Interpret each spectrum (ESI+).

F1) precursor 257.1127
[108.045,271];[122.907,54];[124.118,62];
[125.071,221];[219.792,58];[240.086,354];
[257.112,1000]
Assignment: Mass differences fit C5H8O4 to 125.071. Low-mass fragments fit 125.071 C6H9N2O+, 108.045 C6H6NO+. Formula: undetermined. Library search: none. Elutes at 200 s.

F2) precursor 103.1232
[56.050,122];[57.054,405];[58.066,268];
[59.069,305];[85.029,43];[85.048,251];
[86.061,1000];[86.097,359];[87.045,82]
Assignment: Mass differences fit NH3 to 86.097, C2H7N to 58.066. Low-mass fragments fit 86.097 C5H12N+. Possible markers: 86.097 (leucine or isoleucine immonium). Formula: undetermined. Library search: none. Elutes at 105 s.

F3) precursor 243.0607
[68.008,46];[70.030,44] (C3H4NO+);[71.014,126] (C3H3O2+);
[84.045,46] (C4H6NO+);[84.081,55];[86.097,67];
[110.071,212];[113.035,1000] (C4H5N2O2+);[153.823,44];
[157.915,50]
Assignment: Ion C9H11N2O6+, likely [M+H]+ of C9H10N2O6; structure open. Elutes at 118 s.
Chance of each structure for C9H10N2O6 [M+H]+: uridine-5'-aldehyde, O=CC1OC(n2ccc(=O)[nH]c2=O)C(O)C1O, p=0.36 | O=c1ccn(C2OC3C(O)C3(O)C2O)c(=O)[nH]1, p=0.06 | not listed, p=0.58

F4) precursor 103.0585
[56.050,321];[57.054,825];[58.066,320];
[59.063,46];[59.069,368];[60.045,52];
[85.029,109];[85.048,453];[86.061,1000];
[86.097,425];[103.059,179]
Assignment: Mass differences fit H2O to 85.048, CO2 to 59.069, CH2O2 to 57.054. Formula: undetermined. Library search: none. Elutes at 106 s.

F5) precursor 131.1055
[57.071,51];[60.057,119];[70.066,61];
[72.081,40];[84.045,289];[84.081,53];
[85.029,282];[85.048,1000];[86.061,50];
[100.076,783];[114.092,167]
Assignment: Low-mass fragments fit 100.076 C5H10NO+, 84.081 C5H10N+. Formula: undetermined. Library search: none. Elutes at 109 s.

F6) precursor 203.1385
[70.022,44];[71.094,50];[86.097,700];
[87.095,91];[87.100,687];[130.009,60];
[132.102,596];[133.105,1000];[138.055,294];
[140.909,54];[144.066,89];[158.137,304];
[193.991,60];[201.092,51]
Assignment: Ion C9H19N2O3+, likely [M+H]+ of C9H18N2O3; structure open. Much of the strong signal is not assigned to this ion. Elutes at 252 s.

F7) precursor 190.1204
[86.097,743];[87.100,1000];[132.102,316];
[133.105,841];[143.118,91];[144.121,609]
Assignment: Low-mass fragments fit 143.118 C7H15N2O+, 132.102 C6H14NO2+, 86.097 C5H12N+. Possible markers: 86.097 (leucine or isoleucine immonium). Formula: undetermined. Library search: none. Elutes at 286 s.

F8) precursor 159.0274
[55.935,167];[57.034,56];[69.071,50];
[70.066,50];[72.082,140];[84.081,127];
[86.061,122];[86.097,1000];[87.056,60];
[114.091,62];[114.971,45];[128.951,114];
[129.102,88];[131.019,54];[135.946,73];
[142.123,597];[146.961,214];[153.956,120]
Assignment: Reads as inorganic or metal-containing ion. A better scan would help confirm this. Elutes at 136 s.

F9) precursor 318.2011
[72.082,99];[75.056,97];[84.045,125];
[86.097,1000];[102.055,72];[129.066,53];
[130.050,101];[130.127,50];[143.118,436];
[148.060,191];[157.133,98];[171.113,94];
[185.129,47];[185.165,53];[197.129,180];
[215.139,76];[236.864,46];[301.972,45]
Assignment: Low-mass fragments fit 130.050 C5H8NO3+, 129.066 C5H9N2O2+, 102.055 C4H8NO2+, 86.097 C5H12N+, 84.045 C4H6NO+, 75.056 C2H7N2O+. Possible markers: 86.097 (leucine or isoleucine immonium). Formula: undetermined. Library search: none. Elutes at 245 s.

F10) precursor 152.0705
[51.985,56];[58.994,55];[90.032,62];
[91.055,246] (C7H7+ loss of CH3NO2);[92.012,68];[107.960,112];
[110.060,653] (C6H8NO+ loss of C2H2O);[124.039,81] (C6H6NO2+ loss of C2H4);[134.061,64] (C8H8NO+ loss of H2O);
[152.070,1000] (C8H10NO2+ precursor)
Assignment: [M+H]+ of C8H9NO2, probably Acetaminophen, CC(=O)Nc1ccc(O)cc1. Elutes at 326 s.
Chance of each structure for C8H9NO2 [M+H]+: Acetaminophen, CC(=O)Nc1ccc(O)cc1, p=0.75 | not listed, p=0.25

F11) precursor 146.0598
[55.935,94];[90.948,103];[91.055,64] (C7H7+ loss of C2HNO);
[108.959,115];[118.065,1000] (C8H8N+ loss of CO);[119.976,66];
[123.964,77];[146.060,691] (C9H8NO+ precursor)
Assignment: The ion is C9H8NO+. A better scan would help confirm this. Elutes at 342 s.

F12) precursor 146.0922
[58.066,55] (C3H8N+ loss of C2H4N2O2);[60.082,516] (C3H10N+ loss of C2H2N2O2);[73.066,43] (C4H9O+ loss of CH3N3O);
[74.024,336] (C2H4NO2+ loss of C3H8N2);[82.066,70];[86.061,47] (C4H8NO+ loss of CH4N2O);
[87.045,1000] (C4H7O2+ loss of CH5N3);[88.040,308] (C3H6NO2+ loss of C2H6N2);[100.076,125];
[128.071,126];[146.093,67] (C5H12N3O2+ precursor)
Assignment: Ion C5H12N3O2+, likely [M+H]+ of C5H11N3O2; structure open. Elutes at 117 s.
Chance of each structure for C5H11N3O2 [M+H]+: 4-guanidinobutanoic acid, NC(N)=NCCCC(=O)O, p=0.24 | 4-(hydrazinylmethylideneamino)butanoic acid, NN=CNCCCC(=O)O, p=0.06 | not listed, p=0.70

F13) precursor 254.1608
[58.043,54];[58.976,65];[70.066,98] (C4H8N+);
[79.876,64];[90.997,70];[137.045,76] (C5H5N4O+);
[167.117,133] (C9H15N2O+ loss of C2H5N3O);[195.113,1000] (C10H15N2O2+ loss of CH5N3);[254.161,818] (C11H20N5O2+ precursor)
Assignment: [M+H]+ of C11H19N5O2; a weak lead is Verpacamide A, NC(N)=NCCCC1NC(=O)C2CCCN2C1=O or something close to it. Class: Carboxylic acids and derivatives. Elutes at 204 s.
Chance of each structure for C11H19N5O2 [M+H]+: Verpacamide A, NC(N)=NCCCC1NC(=O)C2CCCN2C1=O, p=0.56 | not listed, p=0.44

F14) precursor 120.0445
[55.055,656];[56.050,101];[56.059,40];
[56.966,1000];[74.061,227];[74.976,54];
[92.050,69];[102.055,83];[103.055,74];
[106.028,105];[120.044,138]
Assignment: Ion formula probably C7H6NO+. A better scan would help confirm this. Much of the strong signal is not assigned to this ion. Elutes at 291 s.

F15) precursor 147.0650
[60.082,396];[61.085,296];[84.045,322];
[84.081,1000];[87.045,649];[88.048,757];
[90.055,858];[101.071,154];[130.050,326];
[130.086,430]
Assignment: Mass differences fit C2H4O2 to 87.045. Low-mass fragments fit 101.071 C4H9N2O+, 90.055 C3H8NO2+, 87.045 C4H7O2+, 84.081 C5H10N+, 84.045 C4H6NO+. Possible markers: 84.081 (lysine or pipecolate immonium), 84.045 (glutamate or glutamine fragment). Formula: undetermined. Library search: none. Elutes at 111 s.

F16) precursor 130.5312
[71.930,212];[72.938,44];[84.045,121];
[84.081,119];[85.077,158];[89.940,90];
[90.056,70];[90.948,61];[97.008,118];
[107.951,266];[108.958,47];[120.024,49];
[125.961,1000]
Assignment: Formula: undetermined. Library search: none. Elutes at 199 s.

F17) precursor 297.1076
[69.987,46];[70.066,95] (C4H8N+);[72.081,59] (C4H10N+);
[84.081,111] (C5H10N+);[86.097,89] (C5H12N+);[91.055,72] (C7H7+);
[107.057,47];[117.125,52];[119.050,62] (C8H7O+);
[136.076,1000] (C8H10NO+);[137.079,69];[139.058,90];
[176.038,168];[272.343,59];[297.108,89] (C13H17N2O6+ precursor)
Assignment: Ion C13H17N2O6+, likely [M+H]+ of C13H16N2O6; structure open. Class: Carboxylic acids and derivatives. Elutes at 137 s.
Chance of each structure for C13H16N2O6 [M+H]+: Tyrosyl-Aspartate, NC(Cc1ccc(O)cc1)C(=O)NC(CC(=O)O)C(=O)O, p=0.29 | Aspartyltyrosine, NC(CC(=O)O)C(=O)NC(Cc1ccc(O)cc1)C(=O)O, p=0.22 | not listed, p=0.49

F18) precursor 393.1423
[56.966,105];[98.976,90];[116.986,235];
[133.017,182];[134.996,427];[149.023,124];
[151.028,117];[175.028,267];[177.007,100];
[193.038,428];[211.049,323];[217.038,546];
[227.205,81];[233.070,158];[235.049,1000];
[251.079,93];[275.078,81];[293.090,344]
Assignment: Reads as calcium adduct ion (CaC15H29O9+). Elutes at 287 s.

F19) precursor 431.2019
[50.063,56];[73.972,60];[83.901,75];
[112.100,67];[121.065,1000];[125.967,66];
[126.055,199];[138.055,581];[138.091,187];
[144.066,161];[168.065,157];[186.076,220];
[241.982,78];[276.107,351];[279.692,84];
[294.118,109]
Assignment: Low-mass fragments fit 144.066 C6H10NO3+, 138.055 C7H8NO2+, 126.055 C6H8NO2+, 121.065 C8H9O+. Formula: undetermined. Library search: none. Elutes at 165 s.

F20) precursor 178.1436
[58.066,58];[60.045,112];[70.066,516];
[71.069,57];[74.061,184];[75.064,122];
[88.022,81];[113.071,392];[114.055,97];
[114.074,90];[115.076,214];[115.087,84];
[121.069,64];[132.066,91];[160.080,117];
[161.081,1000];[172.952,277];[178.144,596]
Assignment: The ion is C8H20NO3+. A better scan would help confirm this. Elutes at 109 s.

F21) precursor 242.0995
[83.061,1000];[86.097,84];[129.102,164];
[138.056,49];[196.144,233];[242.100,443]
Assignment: The ion is C9H17NNaO5+. A better scan would help confirm this. Much of the strong signal is not assigned to this ion. Elutes at 270 s.

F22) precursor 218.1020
[56.050,57] (C3H6N+);[70.066,163] (C4H8N+);[71.069,132];
[74.061,492] (C3H8NO+);[75.064,244];[116.071,878] (C5H10NO2+);
[117.074,1000];[128.071,51] (C6H10NO2+ loss of C3H6O3);[200.111,143];
[218.102,82] (C9H16NO5+ precursor)
Assignment: Ion C9H16NO5+, likely [M+H]+ of C9H15NO5; structure open. Class: Carboxylic acids and derivatives. Elutes at 134 s.

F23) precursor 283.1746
[89.060,1000] (C4H9O2+ from *CCOCCO);[107.071,64] (C4H11O3+ from *OCCOCCO);[133.086,397] (C6H13O3+ from *CCOCCOCCO);
[177.111,60];[283.175,135] (C12H27O7+ precursor)
Assignment: [M+H]+ of C12H26O7, probably Hexaethylene glycol, OCCOCCOCCOCCOCCOCCO. Class: Organooxygen compounds. Elutes at 400 s.
Chance of each structure for C12H26O7 [M+H]+: Hexaethylene glycol, OCCOCCOCCOCCOCCOCCO, p=0.83 | not listed, p=0.17

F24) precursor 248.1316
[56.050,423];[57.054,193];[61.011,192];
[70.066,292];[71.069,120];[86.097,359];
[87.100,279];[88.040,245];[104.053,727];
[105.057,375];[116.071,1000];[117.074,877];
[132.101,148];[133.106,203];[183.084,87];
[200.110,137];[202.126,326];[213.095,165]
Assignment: Mass differences fit H2O + NH3 to 213.095, CH2O2 to 202.126. Low-mass fragments fit 116.071 C5H10NO2+, 88.040 C3H6NO2+, 86.097 C5H12N+. Possible markers: 86.097 (leucine or isoleucine immonium). Formula: undetermined. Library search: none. Elutes at 274 s.

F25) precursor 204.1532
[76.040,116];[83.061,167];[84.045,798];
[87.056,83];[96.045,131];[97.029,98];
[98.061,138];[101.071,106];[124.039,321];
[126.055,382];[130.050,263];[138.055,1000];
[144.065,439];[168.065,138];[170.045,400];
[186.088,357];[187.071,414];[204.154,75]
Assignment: Formula: undetermined. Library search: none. Elutes at 108 s.

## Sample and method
Acquired on: Q Exactive
Sample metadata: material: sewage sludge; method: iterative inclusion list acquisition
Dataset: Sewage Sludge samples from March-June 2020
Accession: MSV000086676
